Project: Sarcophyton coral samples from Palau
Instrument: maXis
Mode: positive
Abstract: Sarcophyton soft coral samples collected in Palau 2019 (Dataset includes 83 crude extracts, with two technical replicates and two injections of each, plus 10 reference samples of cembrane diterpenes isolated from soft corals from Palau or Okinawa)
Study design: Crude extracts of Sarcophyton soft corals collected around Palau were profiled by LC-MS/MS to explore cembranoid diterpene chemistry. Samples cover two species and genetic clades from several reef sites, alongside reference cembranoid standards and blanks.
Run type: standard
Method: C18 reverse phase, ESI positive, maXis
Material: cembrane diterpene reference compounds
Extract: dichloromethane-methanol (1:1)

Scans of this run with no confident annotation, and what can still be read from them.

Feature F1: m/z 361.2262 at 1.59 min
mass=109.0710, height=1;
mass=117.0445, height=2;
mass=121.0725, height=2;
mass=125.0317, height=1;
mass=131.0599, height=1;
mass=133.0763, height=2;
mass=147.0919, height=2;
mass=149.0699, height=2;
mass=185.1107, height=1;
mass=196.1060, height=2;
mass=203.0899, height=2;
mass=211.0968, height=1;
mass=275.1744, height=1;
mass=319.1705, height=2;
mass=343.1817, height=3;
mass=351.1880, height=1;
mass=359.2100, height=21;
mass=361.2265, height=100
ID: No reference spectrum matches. No formula scored well. Low-mass fragments fit 147.0919 C9H11N2+, 133.0763 C8H9N2+, 131.0599 C8H7N2+, 117.0445 C7H5N2+.

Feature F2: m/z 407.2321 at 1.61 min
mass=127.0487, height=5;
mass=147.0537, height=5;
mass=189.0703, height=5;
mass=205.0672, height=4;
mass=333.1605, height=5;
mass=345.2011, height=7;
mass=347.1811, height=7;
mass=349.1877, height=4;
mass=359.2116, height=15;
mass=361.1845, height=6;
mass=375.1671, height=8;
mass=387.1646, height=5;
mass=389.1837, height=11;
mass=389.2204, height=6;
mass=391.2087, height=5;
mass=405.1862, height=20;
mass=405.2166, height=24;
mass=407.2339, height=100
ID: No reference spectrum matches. No formula scored well. Losses from the precursor: H2O to 389.2204.

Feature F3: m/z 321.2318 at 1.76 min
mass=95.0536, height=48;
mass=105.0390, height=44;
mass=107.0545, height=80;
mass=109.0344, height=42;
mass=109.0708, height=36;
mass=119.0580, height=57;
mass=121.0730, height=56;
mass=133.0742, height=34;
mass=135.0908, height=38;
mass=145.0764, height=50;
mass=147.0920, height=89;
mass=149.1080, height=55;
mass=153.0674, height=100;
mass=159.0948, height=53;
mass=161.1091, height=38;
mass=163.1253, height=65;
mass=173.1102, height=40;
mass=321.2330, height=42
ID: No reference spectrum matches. No formula scored well. Low-mass fragments fit 147.0920 C9H11N2+, 145.0764 C9H9N2+.

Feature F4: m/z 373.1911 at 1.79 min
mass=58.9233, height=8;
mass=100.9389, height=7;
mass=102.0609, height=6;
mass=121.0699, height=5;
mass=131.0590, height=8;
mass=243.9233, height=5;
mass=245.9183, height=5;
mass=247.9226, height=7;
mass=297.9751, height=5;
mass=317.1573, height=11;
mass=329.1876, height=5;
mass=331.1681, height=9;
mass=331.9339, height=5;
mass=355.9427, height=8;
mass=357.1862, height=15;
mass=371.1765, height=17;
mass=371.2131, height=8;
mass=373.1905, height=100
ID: Tentative composition C24H25N2O2+. This scan alone may not settle the call.

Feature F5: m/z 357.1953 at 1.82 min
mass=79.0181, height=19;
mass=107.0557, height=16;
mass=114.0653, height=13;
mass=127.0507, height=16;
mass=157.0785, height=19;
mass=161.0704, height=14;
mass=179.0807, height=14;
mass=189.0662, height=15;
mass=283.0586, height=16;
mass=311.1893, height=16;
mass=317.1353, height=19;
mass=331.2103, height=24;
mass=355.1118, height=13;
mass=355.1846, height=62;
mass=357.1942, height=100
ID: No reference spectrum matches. No formula scored well. Losses from the precursor: CH2O2 to 311.1893. Low-mass fragments fit 127.0507 C5H7N2O2+, 79.0181 C5H3O+.

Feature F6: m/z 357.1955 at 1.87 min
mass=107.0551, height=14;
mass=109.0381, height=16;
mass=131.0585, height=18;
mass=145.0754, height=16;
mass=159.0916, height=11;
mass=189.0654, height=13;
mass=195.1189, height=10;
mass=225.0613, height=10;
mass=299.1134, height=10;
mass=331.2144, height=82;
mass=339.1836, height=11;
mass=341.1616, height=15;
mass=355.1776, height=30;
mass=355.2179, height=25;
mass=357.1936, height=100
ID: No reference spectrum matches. No formula scored well. Losses from the precursor: H2O to 339.1836.

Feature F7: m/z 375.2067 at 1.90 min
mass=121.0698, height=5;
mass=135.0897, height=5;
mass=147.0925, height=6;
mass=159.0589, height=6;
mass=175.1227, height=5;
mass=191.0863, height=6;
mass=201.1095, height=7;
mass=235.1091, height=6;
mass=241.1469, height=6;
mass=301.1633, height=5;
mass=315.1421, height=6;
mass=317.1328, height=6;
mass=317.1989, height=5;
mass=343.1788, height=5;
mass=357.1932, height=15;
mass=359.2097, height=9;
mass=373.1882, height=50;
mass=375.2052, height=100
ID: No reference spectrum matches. No formula scored well.

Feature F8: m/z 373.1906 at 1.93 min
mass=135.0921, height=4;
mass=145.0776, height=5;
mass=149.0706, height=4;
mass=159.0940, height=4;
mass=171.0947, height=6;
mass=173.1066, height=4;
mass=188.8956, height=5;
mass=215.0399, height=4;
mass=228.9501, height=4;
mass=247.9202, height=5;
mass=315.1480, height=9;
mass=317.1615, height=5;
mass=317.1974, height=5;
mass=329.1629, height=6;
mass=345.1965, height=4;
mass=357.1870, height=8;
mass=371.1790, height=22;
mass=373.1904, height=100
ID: Tentative composition C24H25N2O2+. This scan alone may not settle the call.
